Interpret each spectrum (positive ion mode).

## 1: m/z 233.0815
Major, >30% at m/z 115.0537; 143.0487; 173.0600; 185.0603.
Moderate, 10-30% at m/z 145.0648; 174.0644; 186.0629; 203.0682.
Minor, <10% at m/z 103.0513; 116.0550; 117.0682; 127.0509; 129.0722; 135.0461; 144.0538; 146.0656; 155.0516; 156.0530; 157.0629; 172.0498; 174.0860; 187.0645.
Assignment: Ion C13H13O4+, likely [M+H]+ of C13H12O4; structure open. This scan alone may not settle the call. Eluted at 353 s.
Peaks:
  185.0603: C12H9O2+ (CH4O2 lost)
  173.0600: C11H9O2+ (C2H4O2 lost)
  145.0648: C10H9O+ (C3H4O3 lost)
  143.0487: C10H7O+ (C3H6O3 lost)
  115.0537: C9H7+
Possible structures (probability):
  Samin, OC1OCC2C(c3ccc4c(c3)OCO4)OCC12 as [M+H-H2O]+ 0.07
  O=C1CC(C=Cc2ccc3c(c2)OCO3)CO1 as [M+H]+ (in silico) 0.04
  5-(1,3-benzodioxol-5-yl)-3-methylpenta-2,4-dienoic acid, CC(C=Cc1ccc2c(c1)OCO2)=CC(=O)O as [M+H]+ 0.04
  not listed 0.85

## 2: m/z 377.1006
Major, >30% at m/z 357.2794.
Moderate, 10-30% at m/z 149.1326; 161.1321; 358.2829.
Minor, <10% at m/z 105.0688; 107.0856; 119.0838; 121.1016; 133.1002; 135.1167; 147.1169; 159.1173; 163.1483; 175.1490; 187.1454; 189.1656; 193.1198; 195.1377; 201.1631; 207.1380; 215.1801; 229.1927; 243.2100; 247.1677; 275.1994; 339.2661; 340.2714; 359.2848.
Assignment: Low-mass fragments fit 163.1483 C12H19+, 161.1321 C12H17+, 149.1326 C11H17+, 147.1169 C11H15+, 135.1167 C10H15+. No confident formula. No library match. Eluted at 353 s.

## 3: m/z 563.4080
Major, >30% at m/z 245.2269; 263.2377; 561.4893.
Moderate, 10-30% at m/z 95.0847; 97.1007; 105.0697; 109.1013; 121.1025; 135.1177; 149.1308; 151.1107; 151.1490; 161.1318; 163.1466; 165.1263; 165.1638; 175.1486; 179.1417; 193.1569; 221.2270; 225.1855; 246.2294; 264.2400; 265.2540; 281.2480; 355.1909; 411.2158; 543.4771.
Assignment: Low-mass fragments fit 165.1638 C12H21+, 161.1318 C12H17+, 109.1013 C8H13+, 105.0697 C8H9+, 97.1007 C7H13+, 95.0847 C7H11+. No confident formula. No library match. Eluted at 568 s.

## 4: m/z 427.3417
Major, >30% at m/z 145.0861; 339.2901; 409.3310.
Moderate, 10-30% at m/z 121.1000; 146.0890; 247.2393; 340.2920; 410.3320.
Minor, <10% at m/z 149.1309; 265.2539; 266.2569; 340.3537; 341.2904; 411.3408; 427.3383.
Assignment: Ion formula probably C25H47O5+. Another ion of the same compound would help confirm this. Eluted at 661 s.
Peaks:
  427.3383: C25H47O5+ precursor
  409.3310: C25H45O4+ (H2O lost)
  339.2901: C21H39O3+ (C4H8O2 lost)
  145.0861: C7H13O3+

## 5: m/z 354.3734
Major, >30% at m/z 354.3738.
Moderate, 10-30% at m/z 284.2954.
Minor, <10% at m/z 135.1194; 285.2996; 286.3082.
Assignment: [M+H]+ of C23H47NO; probably amylamine-C18:0, CCCCCCCCCCCCCCCCCC(=O)NCCCCC or a near isomer. Eluted at 699 s.
Peaks:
  354.3738: C23H48NO+ precursor
  284.2954: C18H38NO+ (C5H10 lost)
Possible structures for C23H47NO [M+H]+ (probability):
  amylamine-C18:0, CCCCCCCCCCCCCCCCCC(=O)NCCCCC 0.21
  N-pentan-3-yloctadecanamide, CCCCCCCCCCCCCCCCCC(=O)NC(CC)CC 0.07
  N-(3-methylbutyl)octadecanamide, CCCCCCCCCCCCCCCCCC(=O)NCCC(C)C 0.05
  not listed 0.67

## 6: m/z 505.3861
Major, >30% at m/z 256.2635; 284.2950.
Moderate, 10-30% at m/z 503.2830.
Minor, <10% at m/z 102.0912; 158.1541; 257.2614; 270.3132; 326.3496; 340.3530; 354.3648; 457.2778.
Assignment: Low-mass fragments fit 158.1541 C9H20NO+, 102.0912 C5H12NO+. No confident formula. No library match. Eluted at 738 s.

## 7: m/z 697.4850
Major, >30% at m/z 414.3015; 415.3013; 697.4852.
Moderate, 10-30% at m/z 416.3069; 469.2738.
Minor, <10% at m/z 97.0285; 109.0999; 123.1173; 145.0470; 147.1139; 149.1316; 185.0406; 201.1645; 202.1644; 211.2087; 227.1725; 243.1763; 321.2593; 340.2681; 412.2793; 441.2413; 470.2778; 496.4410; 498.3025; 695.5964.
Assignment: Low-mass fragments fit 149.1316 C11H17+, 123.1173 C9H15+, 97.0285 C5H5O2+. No confident formula. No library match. Eluted at 739 s.

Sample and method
Source: Homo sapiens
MS platform: maXis
Study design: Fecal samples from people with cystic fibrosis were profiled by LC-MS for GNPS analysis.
Clinical group: cystic fibrosis
Material: feces
Data set: CF Fecal study
